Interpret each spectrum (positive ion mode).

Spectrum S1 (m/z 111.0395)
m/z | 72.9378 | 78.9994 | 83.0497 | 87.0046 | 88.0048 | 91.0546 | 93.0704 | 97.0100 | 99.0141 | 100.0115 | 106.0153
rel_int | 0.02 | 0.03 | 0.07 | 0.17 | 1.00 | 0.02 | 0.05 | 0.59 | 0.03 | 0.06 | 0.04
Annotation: Not annotated. tR 630 s.

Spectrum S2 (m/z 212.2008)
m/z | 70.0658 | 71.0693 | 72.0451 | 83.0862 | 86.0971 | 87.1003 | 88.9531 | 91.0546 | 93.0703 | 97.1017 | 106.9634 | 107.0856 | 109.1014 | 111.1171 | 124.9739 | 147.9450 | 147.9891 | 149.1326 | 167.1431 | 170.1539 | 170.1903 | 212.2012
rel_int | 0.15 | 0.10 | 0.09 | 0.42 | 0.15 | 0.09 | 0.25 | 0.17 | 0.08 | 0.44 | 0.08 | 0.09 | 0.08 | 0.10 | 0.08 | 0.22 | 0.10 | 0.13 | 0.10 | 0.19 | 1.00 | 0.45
ion | C4H8N+ | - | C3H6NO+ | C6H11+ | C5H12N+ | - | - | C7H7+ | C7H9+ | C7H13+ | - | C8H11+ | C8H13+ | C8H15+ | - | - | - | C11H17+ loss of C2H9NO | C11H19O+ loss of C2H7N | C10H20NO+ loss of C3H6 | C11H24N+ loss of C2H2O | precursor
Annotation: Ion C13H26NO+, likely [M+H]+ of C13H25NO; structure open. Estimated probability 0.79. tR 643 s.
Structure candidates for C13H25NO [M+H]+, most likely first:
  N-undec-10-enylacetamide, C=CCCCCCCCCCNC(C)=O 0.15
  none of these 0.85

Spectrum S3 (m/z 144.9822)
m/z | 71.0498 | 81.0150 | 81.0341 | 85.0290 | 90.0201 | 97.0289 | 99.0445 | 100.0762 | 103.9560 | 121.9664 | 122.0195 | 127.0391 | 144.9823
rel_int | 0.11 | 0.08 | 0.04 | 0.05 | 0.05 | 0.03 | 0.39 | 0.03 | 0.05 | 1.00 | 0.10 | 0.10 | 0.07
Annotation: Not annotated. tR 645 s.

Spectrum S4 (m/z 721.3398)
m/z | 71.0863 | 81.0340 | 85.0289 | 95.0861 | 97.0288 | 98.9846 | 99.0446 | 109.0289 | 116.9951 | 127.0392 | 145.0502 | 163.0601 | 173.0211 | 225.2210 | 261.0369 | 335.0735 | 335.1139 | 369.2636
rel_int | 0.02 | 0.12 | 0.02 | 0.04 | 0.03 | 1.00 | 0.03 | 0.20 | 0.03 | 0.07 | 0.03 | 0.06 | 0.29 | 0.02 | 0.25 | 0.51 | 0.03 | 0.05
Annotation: Low-mass fragments fit 127.0392 C6H7O3+, 109.0289 C6H5O2+, 81.0340 C5H5O+. Candidate ion formulas, none certain: C35H54NaO14+ 0.34. tR 647 s.

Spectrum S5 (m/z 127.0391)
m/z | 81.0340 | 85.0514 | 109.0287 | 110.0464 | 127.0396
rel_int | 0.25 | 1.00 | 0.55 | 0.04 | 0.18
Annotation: The ion is C6H7O3+. tR 652 s.

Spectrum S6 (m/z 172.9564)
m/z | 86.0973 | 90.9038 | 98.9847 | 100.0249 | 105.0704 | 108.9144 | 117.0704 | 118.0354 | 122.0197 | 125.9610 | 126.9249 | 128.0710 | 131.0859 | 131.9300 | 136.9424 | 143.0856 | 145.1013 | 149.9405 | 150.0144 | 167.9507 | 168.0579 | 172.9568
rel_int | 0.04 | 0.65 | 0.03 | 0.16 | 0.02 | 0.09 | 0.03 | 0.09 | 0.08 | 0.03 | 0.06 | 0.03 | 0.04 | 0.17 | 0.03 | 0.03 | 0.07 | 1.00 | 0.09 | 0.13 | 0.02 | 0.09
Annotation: Likely inorganic or metal-containing ion. Estimated probability 0.80. tR 655 s.

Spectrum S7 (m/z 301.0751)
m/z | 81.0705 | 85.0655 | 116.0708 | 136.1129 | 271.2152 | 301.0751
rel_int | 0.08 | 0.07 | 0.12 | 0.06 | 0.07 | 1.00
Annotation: The ion is C18H15NaOP+. This ion alone may not settle the call. tR 673 s.

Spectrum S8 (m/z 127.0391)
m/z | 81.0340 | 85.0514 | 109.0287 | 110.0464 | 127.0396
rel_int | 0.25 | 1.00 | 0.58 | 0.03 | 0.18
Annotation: The ion is C6H7O3+. tR 676 s.

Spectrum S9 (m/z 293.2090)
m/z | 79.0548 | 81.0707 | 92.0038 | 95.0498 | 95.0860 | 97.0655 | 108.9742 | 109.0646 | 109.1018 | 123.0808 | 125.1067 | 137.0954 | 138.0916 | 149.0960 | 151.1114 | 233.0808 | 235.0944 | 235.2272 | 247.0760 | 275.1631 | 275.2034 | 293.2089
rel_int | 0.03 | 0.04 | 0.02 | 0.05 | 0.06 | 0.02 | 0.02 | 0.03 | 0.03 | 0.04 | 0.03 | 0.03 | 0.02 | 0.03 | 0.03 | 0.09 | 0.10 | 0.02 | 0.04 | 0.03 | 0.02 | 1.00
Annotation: Low-mass fragments fit 109.1018 C8H13+, 97.0655 C6H9O+, 95.0860 C7H11+, 79.0548 C6H7+. tR 680 s.

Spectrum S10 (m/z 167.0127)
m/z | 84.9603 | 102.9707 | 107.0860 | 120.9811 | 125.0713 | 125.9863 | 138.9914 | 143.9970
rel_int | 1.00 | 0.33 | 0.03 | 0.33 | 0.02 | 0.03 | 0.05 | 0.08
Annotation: Likely inorganic or metal-containing ion. Estimated probability 0.80. tR 684 s.

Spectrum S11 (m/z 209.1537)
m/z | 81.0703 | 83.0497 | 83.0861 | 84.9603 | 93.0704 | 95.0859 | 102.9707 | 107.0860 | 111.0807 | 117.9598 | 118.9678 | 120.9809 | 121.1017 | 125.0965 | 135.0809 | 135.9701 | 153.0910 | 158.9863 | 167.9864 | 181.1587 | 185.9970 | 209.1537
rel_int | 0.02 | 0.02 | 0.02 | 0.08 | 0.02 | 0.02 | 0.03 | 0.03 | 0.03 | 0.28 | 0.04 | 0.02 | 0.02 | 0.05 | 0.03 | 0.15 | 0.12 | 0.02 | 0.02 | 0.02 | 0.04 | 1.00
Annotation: Ion C13H21O2+, likely [M+H]+ of C13H20O2; structure open. tR 686 s.

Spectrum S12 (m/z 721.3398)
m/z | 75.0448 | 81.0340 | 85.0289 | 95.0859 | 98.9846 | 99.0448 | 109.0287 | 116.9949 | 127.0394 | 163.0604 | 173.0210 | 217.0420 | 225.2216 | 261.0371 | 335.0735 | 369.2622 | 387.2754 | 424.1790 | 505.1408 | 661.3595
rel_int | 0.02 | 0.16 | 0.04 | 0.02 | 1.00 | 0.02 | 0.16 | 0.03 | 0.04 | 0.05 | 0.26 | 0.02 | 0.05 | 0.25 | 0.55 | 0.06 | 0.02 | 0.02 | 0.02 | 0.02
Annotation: Low-mass fragments fit 163.0604 C6H11O5+, 109.0287 C6H5O2+, 81.0340 C5H5O+. Candidate ion formulas, none certain: C35H54NaO14+ 0.31. tR 696 s.

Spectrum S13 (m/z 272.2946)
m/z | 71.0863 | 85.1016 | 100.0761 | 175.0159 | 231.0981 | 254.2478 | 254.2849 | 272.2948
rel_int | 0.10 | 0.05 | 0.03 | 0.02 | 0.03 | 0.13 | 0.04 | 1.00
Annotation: Ion C17H38NO+, likely [M+H]+ of C17H37NO; structure open. tR 719 s.

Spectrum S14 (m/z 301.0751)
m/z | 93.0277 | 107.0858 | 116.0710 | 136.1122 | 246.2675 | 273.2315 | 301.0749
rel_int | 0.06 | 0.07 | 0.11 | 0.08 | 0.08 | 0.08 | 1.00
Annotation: Ion formula probably C18H15NaOP+. This ion alone may not settle the call. tR 721 s.

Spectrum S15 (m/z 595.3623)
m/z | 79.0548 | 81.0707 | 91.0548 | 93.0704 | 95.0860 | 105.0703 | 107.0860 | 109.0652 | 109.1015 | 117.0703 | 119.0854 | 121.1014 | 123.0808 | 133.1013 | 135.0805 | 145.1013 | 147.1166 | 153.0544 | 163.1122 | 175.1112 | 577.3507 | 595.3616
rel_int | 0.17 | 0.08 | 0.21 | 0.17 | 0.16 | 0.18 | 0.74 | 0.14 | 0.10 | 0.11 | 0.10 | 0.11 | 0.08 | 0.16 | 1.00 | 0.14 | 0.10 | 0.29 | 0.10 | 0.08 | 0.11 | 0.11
ion | C6H7+ | C6H9+ | C7H7+ | C7H9+ | C7H11+ | C8H9+ | C8H11+ | C7H9O+ | C8H13+ | C9H9+ | C9H11+ | C9H13+ | C8H11O+ | C10H13+ | C9H11O+ | C11H13+ | C11H15+ | C8H9O3+ | C11H15O+ | - | C34H50NaO6+ loss of H2O | precursor
Annotation: Ion formula probably C34H52NaO7+. This ion alone may not settle the call. Estimated probability 0.75. tR 731 s.

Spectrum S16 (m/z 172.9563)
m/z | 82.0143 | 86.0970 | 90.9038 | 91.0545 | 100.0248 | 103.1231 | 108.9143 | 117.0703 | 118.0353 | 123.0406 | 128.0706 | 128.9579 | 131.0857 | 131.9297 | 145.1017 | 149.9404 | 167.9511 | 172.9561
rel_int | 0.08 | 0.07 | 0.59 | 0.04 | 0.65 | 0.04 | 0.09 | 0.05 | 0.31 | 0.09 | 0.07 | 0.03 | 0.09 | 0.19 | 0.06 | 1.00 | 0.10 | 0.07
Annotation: Likely inorganic or metal-containing ion. Estimated probability 0.80. tR 734 s.

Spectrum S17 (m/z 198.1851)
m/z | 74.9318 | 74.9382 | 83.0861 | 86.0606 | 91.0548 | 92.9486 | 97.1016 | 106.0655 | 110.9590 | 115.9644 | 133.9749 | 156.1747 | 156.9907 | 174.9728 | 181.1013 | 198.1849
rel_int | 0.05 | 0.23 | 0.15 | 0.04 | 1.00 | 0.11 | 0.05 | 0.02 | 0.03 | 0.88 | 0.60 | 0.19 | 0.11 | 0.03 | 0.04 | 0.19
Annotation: Ion formula probably C12H24NO+. This ion alone may not settle the call. Some main peaks are unassigned, so the spectrum may be mixed. tR 740 s.

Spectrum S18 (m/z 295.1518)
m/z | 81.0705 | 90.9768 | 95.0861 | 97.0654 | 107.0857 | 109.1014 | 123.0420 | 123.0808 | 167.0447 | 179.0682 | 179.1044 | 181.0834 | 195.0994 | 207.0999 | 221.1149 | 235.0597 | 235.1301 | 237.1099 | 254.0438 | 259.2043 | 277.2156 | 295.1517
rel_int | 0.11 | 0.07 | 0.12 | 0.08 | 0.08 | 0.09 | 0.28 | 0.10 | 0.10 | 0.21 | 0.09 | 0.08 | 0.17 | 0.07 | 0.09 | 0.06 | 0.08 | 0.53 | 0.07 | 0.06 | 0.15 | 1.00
ion | C6H9+ | - | C7H11+ | C6H9O+ | C8H11+ | C8H13+ | C5H8NaO2+ | C8H11O+ | - | C8H12NaO3+ | C9H16NaO2+ | C8H14NaO3+ | C9H16NaO3+ | C10H16NaO3+ loss of C4H8O2 | C11H18NaO3+ loss of C3H6O2 | - | C12H20NaO3+ loss of C2H4O2 | C11H18NaO4+ loss of C3H6O | - | - | - | precursor
Annotation: Ion C14H24NaO5+, likely [M+Na]+ of C14H24O5; structure open. Estimated probability 0.72. tR 743 s.

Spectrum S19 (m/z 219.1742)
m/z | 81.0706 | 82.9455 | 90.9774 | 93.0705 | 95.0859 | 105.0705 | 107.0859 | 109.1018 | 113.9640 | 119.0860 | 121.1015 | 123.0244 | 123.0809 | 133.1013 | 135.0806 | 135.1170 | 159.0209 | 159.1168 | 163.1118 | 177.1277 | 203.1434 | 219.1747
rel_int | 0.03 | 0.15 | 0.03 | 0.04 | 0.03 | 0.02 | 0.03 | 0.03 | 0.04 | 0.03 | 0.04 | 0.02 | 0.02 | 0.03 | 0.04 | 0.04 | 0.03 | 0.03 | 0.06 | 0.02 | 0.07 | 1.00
ion | C6H9+ | - | - | C7H9+ | C7H11+ | C8H9+ | C8H11+ | C8H13+ | - | C9H11+ | C9H13+ loss of C6H10O | - | C8H11O+ loss of C7H12 | C10H13+ loss of C5H10O | C9H11O+ loss of C6H12 | C10H15+ loss of C5H8O | - | C12H15+ loss of C3H8O | C11H15O+ loss of C4H8 | C12H17O+ loss of C3H6 | C14H19O+ loss of CH4 | precursor
Annotation: The ion is C15H23O+. Estimated probability 1.00. tR 748 s.
Structure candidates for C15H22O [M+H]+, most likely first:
  Nootkatone, C=C(C)C1CCC2=CC(=O)CC(C)C2(C)C1 0.11
  none of these 0.89

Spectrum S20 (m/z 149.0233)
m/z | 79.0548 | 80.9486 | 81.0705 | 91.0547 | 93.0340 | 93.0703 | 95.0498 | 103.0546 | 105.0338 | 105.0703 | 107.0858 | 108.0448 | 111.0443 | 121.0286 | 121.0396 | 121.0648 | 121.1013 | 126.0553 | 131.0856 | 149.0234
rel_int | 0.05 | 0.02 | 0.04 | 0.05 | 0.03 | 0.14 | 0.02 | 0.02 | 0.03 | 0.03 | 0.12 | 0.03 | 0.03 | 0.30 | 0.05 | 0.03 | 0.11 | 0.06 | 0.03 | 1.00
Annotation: The ion is C8H5O3+. May be an in-source fragment. tR 750 s.

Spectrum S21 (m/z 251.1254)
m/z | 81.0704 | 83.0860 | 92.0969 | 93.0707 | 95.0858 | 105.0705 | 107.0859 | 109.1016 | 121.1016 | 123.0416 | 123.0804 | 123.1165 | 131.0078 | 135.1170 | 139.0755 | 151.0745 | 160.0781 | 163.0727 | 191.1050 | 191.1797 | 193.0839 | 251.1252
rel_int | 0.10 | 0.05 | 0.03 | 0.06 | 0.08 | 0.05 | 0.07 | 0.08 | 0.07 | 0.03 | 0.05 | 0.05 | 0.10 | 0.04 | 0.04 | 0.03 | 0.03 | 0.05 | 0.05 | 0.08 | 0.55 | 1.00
ion | C6H9+ | C6H11+ | - | C7H9+ | C7H11+ | C8H9+ | C8H11+ | C8H13+ | C9H13+ | C5H8NaO2+ | C8H11O+ | C9H15+ | - | C10H15+ | C8H11O2+ | - | - | C8H12NaO2+ loss of C4H8O2 | C10H16NaO2+ loss of C2H4O2 | - | C9H14NaO3+ loss of C3H6O | precursor
Annotation: Ion C12H20NaO4+, likely [M+Na]+ of C12H20O4; structure open. Estimated probability 0.85. tR 758 s.

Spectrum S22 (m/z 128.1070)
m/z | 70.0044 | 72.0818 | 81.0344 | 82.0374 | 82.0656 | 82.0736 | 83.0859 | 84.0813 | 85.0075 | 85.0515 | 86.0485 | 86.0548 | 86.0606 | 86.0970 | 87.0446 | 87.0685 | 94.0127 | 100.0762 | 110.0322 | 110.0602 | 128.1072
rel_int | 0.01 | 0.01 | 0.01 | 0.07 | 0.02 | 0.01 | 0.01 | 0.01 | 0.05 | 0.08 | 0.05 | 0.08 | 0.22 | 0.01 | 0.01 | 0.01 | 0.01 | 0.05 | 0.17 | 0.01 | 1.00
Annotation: Ion formula probably C7H14NO+. tR 758 s.

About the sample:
Mass spectrometer: Q Exactive
Study design: Streptomyces species, including clavulanic acid producers, were grown on solid media and extracted with methanol (M) or PBS. Extracts were compared by untargeted LC-MS/MS to link metabolites to biosynthetic gene clusters. Runs include overexpression and knockout strains versus wild type, several media, environmental samples, media controls and blanks.
Run type: blank
Data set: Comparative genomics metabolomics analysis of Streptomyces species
